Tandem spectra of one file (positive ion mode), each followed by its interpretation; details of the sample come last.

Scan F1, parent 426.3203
m/z 81.0698 8 C6H9+, 95.0854 14 C7H11+, 105.0697 8 C8H9+, 107.0850 11 C8H11+, 109.1013 10 C8H13+, 119.0853 10 C9H11+, 121.1010 10 C9H13+, 133.1011 10 C10H13+, 135.1167 8 C10H15+, 145.1010 12 C11H13+, 147.1169 17 C11H15+, 159.1166 23 C12H15+, 161.1319 17 C12H17+, 173.1322 13 C13H17+, 187.1475 12 C14H19+, 199.1477 8 C15H19+, 213.1638 8 C16H21+, 319.2416 8, 337.2517 33 C24H33O+ (H11NO4 lost), 355.2622 100 C24H35O2+ (H9NO3 lost), 356.2670 11, 373.2730 35 C24H37O3+ (2 H2O + NH3 lost)
Result: [M+NH4]+ of C24H40O5, probably Muricholic acid, CC(CCC(=O)O)C1CCC2C3C(O)C(O)C4CC(O)CCC4(C)C3CCC12C. RT 272 s.
Candidates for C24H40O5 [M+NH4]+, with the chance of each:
  Muricholic acid, CC(CCC(=O)O)C1CCC2C3C(O)C(O)C4CC(O)CCC4(C)C3CCC12C (73%)
  CC(CCC(=O)O)C1CCC2C3C(O)CC4CC(O)CCC4(C)C3C(O)CC12C (5%)
  other (22%)

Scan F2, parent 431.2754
m/z 76.0393 6, 81.0697 4 C6H9+, 95.0853 2 C7H11+, 105.0698 1 C8H9+, 107.0851 2 C8H11+, 121.1005 2 C9H13+, 123.1166 2 C9H15+, 133.1009 1 C10H13+, 135.1164 4 C10H15+, 147.1165 2 C11H15+, 158.0807 2, 159.1166 2 C12H15+, 161.1320 6 C12H17+, 175.1475 5 C13H19+, 185.1318 2 C14H17+, 201.1623 2, 215.1785 2 C16H23+, 321.2561 4, 339.2674 5 C24H35O+ (H5NaO4 lost), 413.2991 2, 414.2990 10, 431.2755 100 C24H40NaO5+ precursor
Result: Best ion formula, uncertain: C24H40NaO5+. RT 273 s.

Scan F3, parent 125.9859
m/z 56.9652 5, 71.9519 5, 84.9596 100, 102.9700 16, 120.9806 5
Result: Likely calcium adduct ion: CaC3H4NO2+. RT 276 s.

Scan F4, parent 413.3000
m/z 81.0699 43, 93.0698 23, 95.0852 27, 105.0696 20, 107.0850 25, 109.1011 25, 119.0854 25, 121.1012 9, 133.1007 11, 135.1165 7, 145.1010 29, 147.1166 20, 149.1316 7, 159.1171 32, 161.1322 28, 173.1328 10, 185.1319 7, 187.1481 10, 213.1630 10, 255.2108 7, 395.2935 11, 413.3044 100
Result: By mass alone: 173.1328 C13H17+, 161.1322 C12H17+, 159.1171 C12H15+, 149.1316 C11H17+, 147.1166 C11H15+, 145.1010 C11H13+, 135.1165 C10H15+, 133.1007 C10H13+, 121.1012 C9H13+, 119.0854 C9H11+, 109.1011 C8H13+, 107.0850 C8H11+, 105.0696 C8H9+, 95.0852 C7H11+, 93.0698 C7H9+, 81.0699 C6H9+. Formula candidates: C25H42NaO3+, score 0.14. RT 276 s.

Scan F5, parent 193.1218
m/z 58.0655 32, 70.9419 6, 91.0541 4, 105.0694 16 C8H9+ (C4H8O2 lost), 107.0488 3, 111.9681 38, 119.0852 75 C9H11+ (C3H6O2 lost), 129.9789 7, 133.0653 4 C9H9O+ (C3H8O lost), 133.1009 7 C10H13+ (C2H4O2 lost), 135.0436 100 C8H7O2+ (C4H10 lost), 146.9743 5, 147.1164 67 C11H15+ (CH2O2 lost), 169.9904 4, 175.1110 5 C12H15O+ (H2O lost), 175.1471 14, 193.1213 21 C12H17O2+ precursor
Result: Ion C12H17O2+, likely [M+H]+ of C12H16O2; structure open. RT 277 s.

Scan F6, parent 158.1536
m/z 57.0702 9 C4H9+, 76.9330 3, 102.0911 42 C5H12NO+ (C4H8 lost), 117.0699 1, 117.9591 10, 131.0847 2, 135.9695 2, 158.1537 100 C9H20NO+ precursor
Result: Ion C9H20NO+, likely [M+H]+ of C9H19NO; structure open. A better scan would help confirm this. RT 277 s.

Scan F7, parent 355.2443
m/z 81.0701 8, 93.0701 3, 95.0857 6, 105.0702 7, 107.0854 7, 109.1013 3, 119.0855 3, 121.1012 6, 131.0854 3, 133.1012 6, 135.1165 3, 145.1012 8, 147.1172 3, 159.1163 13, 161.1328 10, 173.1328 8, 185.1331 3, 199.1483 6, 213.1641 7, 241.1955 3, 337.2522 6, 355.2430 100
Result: By mass alone: 173.1328 C13H17+, 161.1328 C12H17+, 159.1163 C12H15+, 147.1172 C11H15+, 145.1012 C11H13+, 135.1165 C10H15+, 133.1012 C10H13+, 131.0854 C10H11+, 121.1012 C9H13+, 119.0855 C9H11+, 109.1013 C8H13+, 107.0854 C8H11+, 105.0702 C8H9+, 95.0857 C7H11+, 93.0701 C7H9+, 81.0701 C6H9+. Formula candidates: C18H36NaO5+, score 0.09. RT 278 s.

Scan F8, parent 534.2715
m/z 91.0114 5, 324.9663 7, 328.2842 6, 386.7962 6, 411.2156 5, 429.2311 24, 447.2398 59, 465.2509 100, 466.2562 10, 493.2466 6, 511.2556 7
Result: Formula candidates: C25H44NO9S+, score 0.36. RT 281 s.

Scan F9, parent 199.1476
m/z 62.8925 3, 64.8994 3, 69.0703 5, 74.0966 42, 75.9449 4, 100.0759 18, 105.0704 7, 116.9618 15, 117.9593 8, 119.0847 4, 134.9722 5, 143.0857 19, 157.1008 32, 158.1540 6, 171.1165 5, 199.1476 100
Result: Best ion formula, uncertain: C15H19+. RT 282 s.

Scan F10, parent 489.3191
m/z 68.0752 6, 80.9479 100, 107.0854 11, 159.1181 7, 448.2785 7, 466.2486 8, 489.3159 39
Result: Ion formula C29H45O6+; adduct and structure open. A better scan would help confirm this. Much of the strong signal is not assigned to this ion. RT 283 s.

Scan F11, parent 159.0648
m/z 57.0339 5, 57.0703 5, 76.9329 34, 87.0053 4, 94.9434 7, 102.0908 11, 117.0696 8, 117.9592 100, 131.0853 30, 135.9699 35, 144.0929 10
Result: Likely inorganic or metal-containing ion. A better scan would help confirm this. RT 287 s.

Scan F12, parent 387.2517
m/z 63.9740 5, 99.0499 6, 111.0057 5, 173.0958 14 C12H13O+, 175.1114 11 C12H15O+, 213.1245 7, 304.7506 7, 369.2423 100 C24H33O3+ (H2O lost), 370.2472 10, 387.2544 9 C24H35O4+ precursor
Result: Ion C24H35O4+, likely [M+H]+ of C24H34O4; structure open. RT 288 s.
Candidates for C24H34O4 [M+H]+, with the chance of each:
  CC(C=CC(=O)O)C1CCC2C3C(=O)C=C4CC(O)CCC4(C)C3CCC12C (in silico) (14%)
  12alpha-hydroxy-3-oxochola-4,6-dien-24-oate, CC(CCC(=O)O)C1CCC2C3C=CC4=CC(=O)CCC4(C)C3CC(O)C12C (10%)
  other (76%)

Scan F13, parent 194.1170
m/z 58.0654 19 C3H8N+, 70.9419 5, 71.9520 25, 107.0487 2, 111.9680 19, 112.9664 5, 112.9782 7, 129.9786 11, 130.9884 8, 135.0437 67 C8H7O2+ (C3H9N lost), 148.9768 2, 194.1170 100 C11H16NO2+ precursor
Result: Ion C11H16NO2+, likely [M]+ of C11H16NO2; structure open. RT 289 s.
Candidates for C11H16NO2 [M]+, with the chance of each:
  (4-carboxyphenyl)methyl-trimethylazanium, C[N+](C)(C)Cc1ccc(C(=O)O)cc1 (48%)
  (3-carboxyphenyl)methyl-trimethylazanium, C[N+](C)(C)Cc1cccc(C(=O)O)c1 (3%)
  other (49%)

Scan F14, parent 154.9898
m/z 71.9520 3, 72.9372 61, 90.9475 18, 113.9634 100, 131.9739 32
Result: Likely inorganic or metal-containing ion. RT 289 s.

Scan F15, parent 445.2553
m/z 76.9843 6, 97.0646 35 C6H9O+, 149.1322 8 C11H17+, 159.1162 10 C12H15+, 161.1322 16 C12H17+, 173.1328 11 C13H17+, 205.8201 7, 218.8798 7, 308.2094 7, 369.2762 10, 427.2440 100 C24H36NaO5+ (H2O lost), 445.2525 39 C24H38NaO6+ precursor
Result: Best ion formula, uncertain: C24H38NaO6+. RT 290 s.

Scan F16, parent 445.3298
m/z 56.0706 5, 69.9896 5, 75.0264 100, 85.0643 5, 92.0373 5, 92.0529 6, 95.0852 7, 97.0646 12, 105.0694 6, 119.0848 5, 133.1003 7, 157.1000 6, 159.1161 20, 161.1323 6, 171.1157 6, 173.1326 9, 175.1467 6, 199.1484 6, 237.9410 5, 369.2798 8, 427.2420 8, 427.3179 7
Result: Ion formula C28H45O4+; adduct and structure open. A better scan would help confirm this. Much of the strong signal is not assigned to this ion. RT 291 s.

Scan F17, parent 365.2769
m/z 126.0522 66 C4H9NNaO2+, 151.0005 4, 240.2322 39 C15H30NO+, 262.2140 35 C15H29NNaO+, 263.2172 5, 307.2696 74, 308.2752 8, 365.2773 100 C19H38N2NaO3+ precursor
Result: Ion formula C19H38N2NaO3+; adduct and structure open. RT 295 s.

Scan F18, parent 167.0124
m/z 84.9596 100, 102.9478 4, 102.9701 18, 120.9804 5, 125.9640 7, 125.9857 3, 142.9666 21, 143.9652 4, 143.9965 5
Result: Likely inorganic or metal-containing ion. RT 295 s.

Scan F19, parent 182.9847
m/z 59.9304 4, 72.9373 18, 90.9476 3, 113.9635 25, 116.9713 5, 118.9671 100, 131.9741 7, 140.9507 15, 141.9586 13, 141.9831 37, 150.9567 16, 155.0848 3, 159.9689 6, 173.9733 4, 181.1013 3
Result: Likely inorganic or metal-containing ion. RT 296 s.

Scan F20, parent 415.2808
m/z 87.0549 1, 95.0851 1 C7H11+, 122.1251 1, 135.1156 1 C10H15+, 145.1009 1 C11H13+, 149.1315 1 C11H17+, 161.1319 1 C12H17+, 203.1812 1, 315.9680 1, 357.2779 1 C24H37O2+ (H3NaO2 lost), 392.8566 1, 415.2807 100 C24H40NaO4+ precursor
Result: Ion C24H40NaO4+, likely [M+Na]+ of C24H40O4; structure open. RT 306 s.
Candidates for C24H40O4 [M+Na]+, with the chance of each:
  Deoxycholic acid, CC(CCC(=O)O)C1CCC2C3CCC4CC(O)CCC4(C)C3CC(O)C12C (30%)
  ChenoDeoxyCholic acid, CC(CCC(=O)O)C1CCC2C3C(O)CC4CC(O)CCC4(C)C3CCC12C (6%)
  11beta,12beta-Dihydroxy-5beta-cholan-24-oic Acid, CC(CCC(=O)O)C1CCC2C3CCC4CCCCC4(C)C3C(O)C(O)C12C (5%)
  2beta,3alpha-Dihydroxy-5beta-cholan-24-oic Acid, CC(CCC(=O)O)C1CCC2C3CCC4CC(O)C(O)CC4(C)C3CCC12C (4%)
  CC(CCC(=O)O)C1CCC2C3CC(O)C4CCCCC4(C)C3CC(O)C12C (3%)
  other (52%)

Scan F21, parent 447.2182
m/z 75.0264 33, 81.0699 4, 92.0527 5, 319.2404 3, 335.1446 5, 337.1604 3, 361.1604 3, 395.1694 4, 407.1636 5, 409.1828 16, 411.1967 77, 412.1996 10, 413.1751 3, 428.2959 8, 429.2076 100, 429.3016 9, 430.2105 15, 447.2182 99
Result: Mass differences fit H2O to 429.2076, 2 H2O to 411.1967. Formula candidates: C25H35O5S+, score 0.80. If C25H35O5S+: peaks explained: 429.2076 C25H33O4S+, 411.1967 C25H31O3S+, 335.1446 C22H23OS+, 75.0264 C3H7S+. RT 308 s.

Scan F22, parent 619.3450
m/z 148.0730 24 C7H11NNaO+, 184.0726 4, 202.0833 90 C10H13NNaO2+, 203.0869 4, 315.1667 100, 316.1706 9, 327.1669 22
Result: [M+Na]+ of C33H48N4O6, probably Stercobilinogen, CCC1C(=O)NC(Cc2[nH]c(Cc3[nH]c(CC4NC(=O)C(C)C4CC)c(C)c3CCC(=O)O)c(CCC(=O)O)c2C)C1C. RT 309 s.
Candidates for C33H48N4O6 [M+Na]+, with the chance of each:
  Stercobilinogen, CCC1C(=O)NC(Cc2[nH]c(Cc3[nH]c(CC4NC(=O)C(C)C4CC)c(C)c3CCC(=O)O)c(CCC(=O)O)c2C)C1C (77%)
  other (23%)

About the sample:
Source: Rattus
MS platform: Q Exactive
Study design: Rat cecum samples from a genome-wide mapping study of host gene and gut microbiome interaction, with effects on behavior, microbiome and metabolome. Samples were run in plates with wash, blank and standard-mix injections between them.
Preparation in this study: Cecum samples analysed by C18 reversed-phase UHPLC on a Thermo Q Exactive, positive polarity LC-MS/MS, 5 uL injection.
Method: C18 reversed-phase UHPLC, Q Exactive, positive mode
Material: cecum
Dataset: SEED - Rat Cecum
